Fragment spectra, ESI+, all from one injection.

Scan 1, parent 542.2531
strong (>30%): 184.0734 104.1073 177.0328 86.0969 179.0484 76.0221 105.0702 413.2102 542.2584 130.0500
Small ions: 130.0500 C5H8NO3+, 105.0702 C8H9+, 104.1073 C5H14NO+, 86.0969 C5H12N+. Commonly read as 104.1073 (choline), though other structures fit. No confident formula. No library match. Observed at 157 s.

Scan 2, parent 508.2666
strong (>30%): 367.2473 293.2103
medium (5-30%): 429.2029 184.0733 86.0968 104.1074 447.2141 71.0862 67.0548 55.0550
Candidate ion formulas, none certain: C23H43NO9P+ 0.83; C28H39NNaO6+ 0.11. Top candidate: [M+H]+ of C23H42NO9P. If C23H43NO9P+: peaks explained: 447.2141 C21H36O8P+, 429.2029 C21H34O7P+, 367.2473 C21H35O5+, 293.2103 C18H29O3+, 184.0733 C5H15NO4P+, 104.1074 C5H14NO+, 86.0968 C5H12N+, 71.0862 C5H11+, 67.0548 C5H7+, 55.0550 C4H7+. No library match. Observed at 157 s.

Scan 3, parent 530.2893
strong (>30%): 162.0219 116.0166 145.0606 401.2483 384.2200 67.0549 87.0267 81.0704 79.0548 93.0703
Precursor loses C5H7NO3 to 401.2483. Small ions: 145.0606 C5H9N2O3+, 93.0703 C7H9+, 81.0704 C6H9+, 79.0548 C6H7+, 67.0549 C5H7+. No confident formula. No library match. Observed at 157 s.

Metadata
Source: Golden Syrian hamster
Acquired on: Q Exactive Plus
Sample metadata: material: liver; method: C8 column, positive mode, Q Exactive Plus; health: infected with Leishmania donovani; treatment: no antibiotics
Dataset: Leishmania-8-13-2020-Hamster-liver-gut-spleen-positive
